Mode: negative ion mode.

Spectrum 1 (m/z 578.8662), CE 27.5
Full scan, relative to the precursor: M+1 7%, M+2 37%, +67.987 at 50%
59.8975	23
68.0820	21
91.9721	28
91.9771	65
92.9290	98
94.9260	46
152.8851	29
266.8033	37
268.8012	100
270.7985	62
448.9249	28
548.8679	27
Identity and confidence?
Likely inorganic or metal-containing ion. (p = 0.80). Retention time: 74 s.

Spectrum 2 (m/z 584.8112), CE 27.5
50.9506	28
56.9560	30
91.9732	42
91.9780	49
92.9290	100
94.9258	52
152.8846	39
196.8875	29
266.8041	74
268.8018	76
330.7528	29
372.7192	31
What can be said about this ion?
Likely inorganic or metal-containing ion. (p = 0.80) The spectrum may be mixed. Retention time: 76 s.

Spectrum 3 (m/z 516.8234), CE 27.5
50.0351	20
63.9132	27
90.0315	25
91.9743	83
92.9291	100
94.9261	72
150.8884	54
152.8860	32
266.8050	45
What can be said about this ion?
Likely inorganic or metal-containing ion. (p = 0.80) The spectrum may be mixed. Retention time: 76 s.

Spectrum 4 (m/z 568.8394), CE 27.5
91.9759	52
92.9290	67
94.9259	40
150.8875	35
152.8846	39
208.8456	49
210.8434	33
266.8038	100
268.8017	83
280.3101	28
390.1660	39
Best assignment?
Likely inorganic or metal-containing ion. (p = 0.80) The spectrum may be mixed. Retention time: 76 s.

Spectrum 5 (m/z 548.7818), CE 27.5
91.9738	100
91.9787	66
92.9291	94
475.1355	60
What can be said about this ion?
Likely inorganic or metal-containing ion. (p = 0.65) The spectrum may be mixed. Retention time: 77 s.

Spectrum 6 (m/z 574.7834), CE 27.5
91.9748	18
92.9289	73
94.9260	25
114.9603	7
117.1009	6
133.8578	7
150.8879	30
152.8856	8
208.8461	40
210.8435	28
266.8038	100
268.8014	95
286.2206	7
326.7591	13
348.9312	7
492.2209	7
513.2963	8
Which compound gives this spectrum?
Likely inorganic or metal-containing ion. (p = 0.80) The spectrum may be mixed. Retention time: 77 s.

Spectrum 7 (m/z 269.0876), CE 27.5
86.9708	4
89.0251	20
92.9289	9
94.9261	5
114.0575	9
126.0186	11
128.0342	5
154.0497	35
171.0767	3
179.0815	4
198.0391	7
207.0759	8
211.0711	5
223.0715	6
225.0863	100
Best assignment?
Ion formula probably C9H17O9-. A better scan would help confirm this. Retention time: 82 s.

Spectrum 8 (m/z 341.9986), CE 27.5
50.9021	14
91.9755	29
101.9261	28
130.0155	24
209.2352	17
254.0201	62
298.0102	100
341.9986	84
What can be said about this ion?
Precursor loses CO2 to 298.0102. Ranked ion formulas (unconfirmed): C13H13BrNO5- 0.21. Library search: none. Retention time: 84 s.

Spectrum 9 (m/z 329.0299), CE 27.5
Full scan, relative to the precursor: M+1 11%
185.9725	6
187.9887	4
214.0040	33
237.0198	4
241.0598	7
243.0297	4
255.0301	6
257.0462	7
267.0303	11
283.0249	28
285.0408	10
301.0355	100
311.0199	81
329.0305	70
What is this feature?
Ion formula C16H9O8-; adduct and structure open. A better scan would help confirm this. (p = 0.93). Retention time: 90 s.
Peak formulas, by exact mass: 329.0305 C16H9O8- (precursor) | 301.0355 C15H9O7- (CO lost) | 285.0408 C15H9O6- (CO2 lost) | 257.0462 C14H9O5- (C2O3 lost)

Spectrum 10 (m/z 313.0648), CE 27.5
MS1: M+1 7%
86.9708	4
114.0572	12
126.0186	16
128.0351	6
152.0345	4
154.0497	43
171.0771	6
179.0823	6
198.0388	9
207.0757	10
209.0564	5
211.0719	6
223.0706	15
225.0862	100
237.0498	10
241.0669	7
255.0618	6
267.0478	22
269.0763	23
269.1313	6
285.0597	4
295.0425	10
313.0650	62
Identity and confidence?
[M+Na-2H]- of C10H16N2O8, probably EDTA, O=C(O)CN(CCN(CC(=O)O)CC(=O)O)CC(=O)O. This ion alone may not settle the call. (p = 0.85). Retention time: 90 s.
Peak formulas, by exact mass: 313.0650 C10H14N2NaO8- (precursor) | 269.0763 C9H14N2NaO6- (CO2 lost) | 237.0498 C8H10N2NaO5- (C2H4O3 lost) | 225.0862 C8H14N2NaO4- (C2O4 lost) | 223.0706 C8H12N2NaO4- (C2H2O4 lost) | 207.0757 C8H12N2NaO3- | 198.0388 C6H9NNaO5- | 171.0771 C7H11N2O3- | 154.0497 C5H9NNaO3- | 152.0345 C5H7NNaO3- | 128.0351 C5H6NO3- | 126.0186 C3H5NNaO3- | 114.0572 C5H8NO2- | 86.9708 NaO4-

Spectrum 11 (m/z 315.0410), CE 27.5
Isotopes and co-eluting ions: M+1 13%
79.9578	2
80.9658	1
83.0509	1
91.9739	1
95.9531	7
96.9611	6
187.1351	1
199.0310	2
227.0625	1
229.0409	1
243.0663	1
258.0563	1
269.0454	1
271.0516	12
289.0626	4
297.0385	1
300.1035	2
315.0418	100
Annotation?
Precursor loses CO2 to 271.0516. Ranked ion formulas (unconfirmed): C9H17O8P2- 0.49; C10H11N4O6S- 0.14. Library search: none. Retention time: 90 s.

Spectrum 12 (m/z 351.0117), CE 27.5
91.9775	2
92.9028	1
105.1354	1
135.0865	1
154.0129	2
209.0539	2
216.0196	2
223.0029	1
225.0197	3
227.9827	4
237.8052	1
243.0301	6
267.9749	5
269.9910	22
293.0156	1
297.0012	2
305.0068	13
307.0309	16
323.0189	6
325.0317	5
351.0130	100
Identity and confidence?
Ion formula C16H8NaO8-; adduct and structure open. This ion alone may not settle the call. Retention time: 90 s.

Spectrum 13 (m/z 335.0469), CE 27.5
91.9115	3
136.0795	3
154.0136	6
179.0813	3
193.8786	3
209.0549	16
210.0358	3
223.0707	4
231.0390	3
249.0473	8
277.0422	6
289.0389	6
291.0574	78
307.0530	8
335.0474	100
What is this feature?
Precursor loses CO to 307.0530, CO2 to 291.0574, C3H2O3 to 249.0473. No confident formula. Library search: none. Retention time: 90 s.

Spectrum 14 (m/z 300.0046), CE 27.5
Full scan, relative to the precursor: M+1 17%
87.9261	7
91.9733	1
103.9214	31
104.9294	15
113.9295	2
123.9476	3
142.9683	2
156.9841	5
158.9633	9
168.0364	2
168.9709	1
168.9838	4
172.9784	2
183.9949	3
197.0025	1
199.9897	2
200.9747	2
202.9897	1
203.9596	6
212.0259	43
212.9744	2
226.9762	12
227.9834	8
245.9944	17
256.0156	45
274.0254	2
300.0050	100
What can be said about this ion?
Likely inorganic or metal-containing ion. (p = 0.80). Retention time: 90 s.

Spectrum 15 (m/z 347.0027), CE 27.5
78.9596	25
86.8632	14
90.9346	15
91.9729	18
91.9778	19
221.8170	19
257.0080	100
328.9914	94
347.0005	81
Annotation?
Ranked ion formulas (unconfirmed): C8H12O13P- 0.80; C11H13N2O5P2S- 0.19. Top candidate: [M-H]- of C8H13O13P. If C8H12O13P-: main product ions: 328.9914 C8H10O12P-, 257.0080 C6H10O9P-, 78.9596 O3P-. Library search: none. Retention time: 93 s.

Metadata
Instrument: Thermo Q Exactive Orbitrap
Run type: pooled QC
Sample: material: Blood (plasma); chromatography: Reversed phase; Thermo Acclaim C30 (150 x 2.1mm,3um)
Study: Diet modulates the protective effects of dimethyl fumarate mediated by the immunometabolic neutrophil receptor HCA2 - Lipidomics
